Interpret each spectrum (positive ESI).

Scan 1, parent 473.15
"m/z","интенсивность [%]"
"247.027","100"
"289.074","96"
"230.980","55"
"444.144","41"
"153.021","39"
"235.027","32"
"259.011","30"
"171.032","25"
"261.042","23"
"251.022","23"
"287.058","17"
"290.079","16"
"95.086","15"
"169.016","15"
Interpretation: By mass alone: 95.086 C7H11+. Observed at 416 s.

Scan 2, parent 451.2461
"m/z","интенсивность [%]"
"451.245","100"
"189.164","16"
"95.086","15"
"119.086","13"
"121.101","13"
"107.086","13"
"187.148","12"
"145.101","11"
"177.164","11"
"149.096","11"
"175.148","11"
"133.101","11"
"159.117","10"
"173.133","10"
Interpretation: By mass alone: 173.133 C13H17+, 159.117 C12H15+, 145.101 C11H13+, 119.086 C9H11+, 107.086 C8H11+, 95.086 C7H11+. Observed at 414 s.

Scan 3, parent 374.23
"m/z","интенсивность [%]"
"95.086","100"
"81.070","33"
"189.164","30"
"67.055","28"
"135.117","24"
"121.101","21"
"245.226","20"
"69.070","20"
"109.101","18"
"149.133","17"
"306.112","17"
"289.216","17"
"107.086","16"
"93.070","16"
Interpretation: By mass alone: 149.133 C11H17+, 109.101 C8H13+, 107.086 C8H11+, 95.086 C7H11+, 93.070 C7H9+, 81.070 C6H9+, 69.070 C5H9+, 67.055 C5H7+. Observed at 410 s.

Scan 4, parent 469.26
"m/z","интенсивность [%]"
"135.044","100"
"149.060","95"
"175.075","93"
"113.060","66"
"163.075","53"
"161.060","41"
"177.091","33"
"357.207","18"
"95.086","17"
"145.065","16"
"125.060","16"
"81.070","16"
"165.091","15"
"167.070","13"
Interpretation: By mass alone: 165.091 C10H13O2+, 125.060 C7H9O2+, 113.060 C6H9O2+, 95.086 C7H11+, 81.070 C6H9+. Observed at 417 s.

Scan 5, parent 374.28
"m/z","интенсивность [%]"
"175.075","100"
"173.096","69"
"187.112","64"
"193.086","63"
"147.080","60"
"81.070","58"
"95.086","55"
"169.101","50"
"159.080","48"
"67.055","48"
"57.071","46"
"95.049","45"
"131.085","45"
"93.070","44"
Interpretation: By mass alone: 169.101 C13H13+, 131.085 C10H11+, 95.086 C7H11+, 95.049 C6H7O+, 93.070 C7H9+, 81.070 C6H9+, 67.055 C5H7+, 57.071 C4H9+. Observed at 408 s.

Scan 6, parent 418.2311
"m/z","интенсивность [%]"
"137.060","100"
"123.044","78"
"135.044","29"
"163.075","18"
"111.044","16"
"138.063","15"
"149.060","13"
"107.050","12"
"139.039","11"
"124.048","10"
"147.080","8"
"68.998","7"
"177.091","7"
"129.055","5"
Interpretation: Likely formula C24H32O6 ([M+H]+, ion C24H33O6+). What was isolated is the M+1 isotope of that ion. Estimated probability 0.80. Observed at 415 s.

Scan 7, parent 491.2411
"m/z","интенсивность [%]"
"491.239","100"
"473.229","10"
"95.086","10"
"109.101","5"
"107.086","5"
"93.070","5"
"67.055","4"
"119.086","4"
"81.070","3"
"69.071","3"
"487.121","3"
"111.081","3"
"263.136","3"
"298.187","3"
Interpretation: By mass alone: 119.086 C9H11+, 109.101 C8H13+, 107.086 C8H11+, 95.086 C7H11+, 93.070 C7H9+, 81.070 C6H9+, 67.055 C5H7+. Observed at 416 s.

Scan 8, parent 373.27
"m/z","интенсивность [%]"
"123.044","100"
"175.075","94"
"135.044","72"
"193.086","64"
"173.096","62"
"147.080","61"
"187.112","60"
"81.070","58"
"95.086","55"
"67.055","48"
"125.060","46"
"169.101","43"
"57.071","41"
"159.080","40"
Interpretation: By mass alone: 169.101 C13H13+, 125.060 C7H9O2+, 123.044 C7H7O2+, 95.086 C7H11+, 81.070 C6H9+, 67.055 C5H7+, 57.071 C4H9+. Observed at 407 s.

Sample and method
Source: Euphorbiaceae
MS platform: Q-Exactive Plus
Preparation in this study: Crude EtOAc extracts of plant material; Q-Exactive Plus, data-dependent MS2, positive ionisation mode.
Setting: New Caledonia
Method: Q-Exactive Plus, ddMS2, positive mode
Material: plant crude extract
Extract: ethyl acetate
Study: New Caledonian Euphorbiaceae part1
